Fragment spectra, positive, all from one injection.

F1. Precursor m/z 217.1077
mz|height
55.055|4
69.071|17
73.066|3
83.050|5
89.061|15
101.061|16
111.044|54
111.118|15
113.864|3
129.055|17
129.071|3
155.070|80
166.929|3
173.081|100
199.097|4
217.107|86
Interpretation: Main product ions: 173.081 C8H13O4+, 155.070 C8H11O3+, 129.055 C6H9O3+, 111.044 C6H7O2+, 101.061 C5H9O2+, 69.071 C5H9+. [M+H]+ of C10H16O5; a weak lead is Lactone G (AA-DEG), O=C1CCCCC(=O)OCCOCCO1 or something close to it. Estimated probability 0.67. Elutes at 17.4 min.
Ranked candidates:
- Lactone G (AA-DEG), O=C1CCCCC(=O)OCCOCCO1 as [M+H]+ 0.33
- bis(2-hydroxyethyl) hexanedioate, O=C(CCCCC(=O)OCCO)OCCO as [M+H-H2O]+ 0.07
- 6-[2-(2-hydroxyethoxy)ethoxy]-6-oxohexanoic acid, O=C(O)CCCCC(=O)OCCOCCO as [M+H-H2O]+ 0.06
- none of these 0.54

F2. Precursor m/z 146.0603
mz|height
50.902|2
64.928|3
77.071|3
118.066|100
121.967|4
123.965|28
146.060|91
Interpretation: Mass differences fit CO to 118.066. Best ion formula, uncertain: C9H8NO+. The call may need more than this one scan. Estimated probability 0.81. Elutes at 17.4 min.

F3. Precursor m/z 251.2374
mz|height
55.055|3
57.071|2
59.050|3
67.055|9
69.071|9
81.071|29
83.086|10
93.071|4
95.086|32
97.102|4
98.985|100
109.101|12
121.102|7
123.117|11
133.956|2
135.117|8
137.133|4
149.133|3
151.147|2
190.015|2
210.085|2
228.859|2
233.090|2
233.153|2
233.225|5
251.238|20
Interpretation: Fragments: 123.117 C9H15+, 109.101 C8H13+, 95.086 C7H11+, 83.086 C6H11+, 81.071 C6H9+, 67.055 C5H7+. Ion formula C17H31O+; adduct and structure open. Elutes at 17.4 min.

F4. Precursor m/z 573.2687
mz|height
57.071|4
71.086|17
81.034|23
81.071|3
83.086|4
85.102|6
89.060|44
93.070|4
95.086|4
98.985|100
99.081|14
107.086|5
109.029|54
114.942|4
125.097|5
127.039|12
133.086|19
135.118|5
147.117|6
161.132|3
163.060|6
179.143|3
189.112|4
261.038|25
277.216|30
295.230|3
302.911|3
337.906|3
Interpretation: Low-mass fragments fit 147.117 C11H15+, 99.081 C6H11O+, 89.060 C4H9O2+, 85.102 C6H13+, 81.034 C5H5O+, 71.086 C5H11+. Commonly read as 89.060 (polyethylene glycol unit), though other structures fit. Ranked ion formulas (unconfirmed): C24H46O13P+ (98% of fragment height). Elutes at 17.4 min.

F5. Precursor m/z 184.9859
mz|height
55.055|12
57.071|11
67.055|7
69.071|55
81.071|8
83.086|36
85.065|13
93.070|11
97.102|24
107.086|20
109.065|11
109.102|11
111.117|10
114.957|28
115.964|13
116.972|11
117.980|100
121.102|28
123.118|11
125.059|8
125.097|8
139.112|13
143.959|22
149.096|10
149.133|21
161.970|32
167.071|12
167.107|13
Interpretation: Not annotated. Elutes at 17.5 min.

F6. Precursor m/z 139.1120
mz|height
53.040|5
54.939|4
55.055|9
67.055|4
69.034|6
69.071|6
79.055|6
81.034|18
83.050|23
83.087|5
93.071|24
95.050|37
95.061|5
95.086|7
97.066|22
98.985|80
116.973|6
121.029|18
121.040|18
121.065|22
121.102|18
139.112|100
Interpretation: Mass differences fit H2O to 121.102, C3H6 to 97.066, C2H6O to 93.071, C4H8 to 83.050. Assigned ions: 95.050 C6H7O+, 93.071 C7H9+, 83.050 C5H7O+. Likely formula C9H14O ([M+H]+, ion C9H15O+). Estimated probability 0.82. Elutes at 17.5 min.
Ranked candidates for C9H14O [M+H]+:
- 2-pentylfuran, CCCCCc1ccco1 0.04
- 3-methylocta-1,4,6-trien-3-ol, C=CC(C)(O)C=CC=CC 0.04
- 7-methyloct-6-en-1-yn-3-ol, C#CC(O)CCC=C(C)C 0.04
- none of these 0.88

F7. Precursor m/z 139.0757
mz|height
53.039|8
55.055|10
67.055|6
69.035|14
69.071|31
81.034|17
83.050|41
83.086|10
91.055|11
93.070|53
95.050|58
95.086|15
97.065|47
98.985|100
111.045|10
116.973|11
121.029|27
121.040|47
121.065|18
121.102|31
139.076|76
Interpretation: Mass differences fit H2O to 121.065, C2H2O to 97.065, CO2 to 95.086, CH2O2 to 93.070. Fragments: 97.065 C6H9O+, 95.050 C6H7O+, 93.070 C7H9+. Likely formula C8H10O2 ([M+H]+, ion C8H11O2+). Estimated probability 0.96. Elutes at 17.5 min.
Ranked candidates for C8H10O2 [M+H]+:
- 4-Hydroxyphenylethanol, OCCc1ccc(O)cc1 0.22
- 4-[(1S)-1-hydroxyethyl]phenol, CC(O)c1ccc(O)cc1 0.08
- OCC(O)c1ccccc1 0.04
- Anisyl alcohol, COc1ccc(CO)cc1 0.04
- none of these 0.62

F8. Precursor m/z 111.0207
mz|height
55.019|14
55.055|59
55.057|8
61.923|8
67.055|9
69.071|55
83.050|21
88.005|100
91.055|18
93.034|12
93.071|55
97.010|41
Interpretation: Low-mass fragments fit 55.019 C3H3O+. Elutes at 17.5 min.

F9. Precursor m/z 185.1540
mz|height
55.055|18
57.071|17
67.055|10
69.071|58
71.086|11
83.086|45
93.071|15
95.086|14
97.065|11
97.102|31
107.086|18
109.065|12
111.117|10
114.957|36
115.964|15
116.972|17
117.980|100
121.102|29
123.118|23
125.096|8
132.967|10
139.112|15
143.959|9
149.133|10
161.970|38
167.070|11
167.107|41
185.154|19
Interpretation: Mass differences fit 2 H2O to 149.133, C2H6O to 139.112. Main product ions: 123.118 C9H15+, 121.102 C9H13+, 107.086 C8H11+, 97.102 C7H13+, 83.086 C6H11+, 69.071 C5H9+. Likely formula C11H20O2 ([M+H]+, ion C11H21O2+). Estimated probability 0.93. Elutes at 17.6 min.

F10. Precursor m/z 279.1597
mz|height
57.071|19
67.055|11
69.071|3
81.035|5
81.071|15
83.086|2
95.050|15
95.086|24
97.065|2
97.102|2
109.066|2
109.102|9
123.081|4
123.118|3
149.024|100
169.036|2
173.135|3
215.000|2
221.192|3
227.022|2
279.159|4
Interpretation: Assigned ions: 149.024 C8H5O3+, 95.086 C7H11+, 95.050 C6H7O+, 81.071 C6H9+, 67.055 C5H7+, 57.071 C4H9+. Likely formula C16H22O4 ([M+H]+, ion C16H23O4+). Likely class: Benzene and substituted derivatives. Estimated probability 0.96. Elutes at 17.6 min.
Ranked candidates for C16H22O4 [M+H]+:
- Dibutyl phthalate, CCCCOC(=O)c1ccccc1C(=O)OCCCC 0.30
- Diisobutyl phthalate, CC(C)COC(=O)c1ccccc1C(=O)OCC(C)C 0.06
- none of these 0.64

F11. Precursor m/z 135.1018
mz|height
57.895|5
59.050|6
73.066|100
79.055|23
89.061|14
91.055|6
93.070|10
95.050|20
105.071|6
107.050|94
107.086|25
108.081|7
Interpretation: Mass differences fit C2H6O to 89.061. Fragment formulas: 89.061 C4H9O2+, 73.066 C4H9O+. Likely 2-(2-Ethoxyethoxy)ethanol, CCOCCOCCO (C6H14O3, [M+H]+). Elutes at 17.6 min.

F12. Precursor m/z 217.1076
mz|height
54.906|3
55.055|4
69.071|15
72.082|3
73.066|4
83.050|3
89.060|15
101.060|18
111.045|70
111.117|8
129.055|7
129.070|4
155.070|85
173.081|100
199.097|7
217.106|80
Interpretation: Fragments: 173.081 C8H13O4+, 155.070 C8H11O3+, 111.045 C6H7O2+, 101.060 C5H9O2+. [M+H]+ of C10H16O5; a weak lead is Lactone G (AA-DEG), O=C1CCCCC(=O)OCCOCCO1 or something close to it. Estimated probability 0.61. Elutes at 17.7 min.
Ranked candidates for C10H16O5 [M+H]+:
- Lactone G (AA-DEG), O=C1CCCCC(=O)OCCOCCO1 0.30
- none of these 0.70

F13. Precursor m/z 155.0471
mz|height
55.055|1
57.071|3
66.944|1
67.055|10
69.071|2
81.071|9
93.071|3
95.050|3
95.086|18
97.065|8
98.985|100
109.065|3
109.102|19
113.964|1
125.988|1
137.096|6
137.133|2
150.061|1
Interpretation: Mass differences fit C4H8 to 98.985. [M+H]+ of C4H11O4P; best candidate, uncertain: Diethyl hydrogen phosphate, CCOP(=O)(O)OCC. The call may need more than this one scan. Estimated probability 0.63. Elutes at 17.7 min.
Ranked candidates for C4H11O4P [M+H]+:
- Diethyl hydrogen phosphate, CCOP(=O)(O)OCC 0.63
- none of these 0.37

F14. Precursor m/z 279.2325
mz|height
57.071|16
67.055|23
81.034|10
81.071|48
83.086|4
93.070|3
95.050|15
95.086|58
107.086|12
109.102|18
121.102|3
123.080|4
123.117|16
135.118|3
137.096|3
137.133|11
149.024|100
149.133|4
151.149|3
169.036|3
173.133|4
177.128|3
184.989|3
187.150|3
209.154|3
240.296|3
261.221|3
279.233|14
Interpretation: Fragments: 123.117 C9H15+, 109.102 C8H13+, 95.086 C7H11+, 81.071 C6H9+, 67.055 C5H7+, 57.071 C4H9+. Ion formula C18H31O2+; adduct and structure open. Estimated probability 1.00. Elutes at 17.7 min.

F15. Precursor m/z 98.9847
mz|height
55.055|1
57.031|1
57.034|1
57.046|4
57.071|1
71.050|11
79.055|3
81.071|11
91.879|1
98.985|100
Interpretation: Unknown. Elutes at 17.7 min.

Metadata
Source given for the study: C57BL/6
MS platform: Q-Exactive
Study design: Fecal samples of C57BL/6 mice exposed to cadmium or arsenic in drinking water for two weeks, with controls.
Sample metadata: method: nanoLC Q-Exactive positive DDA
Study: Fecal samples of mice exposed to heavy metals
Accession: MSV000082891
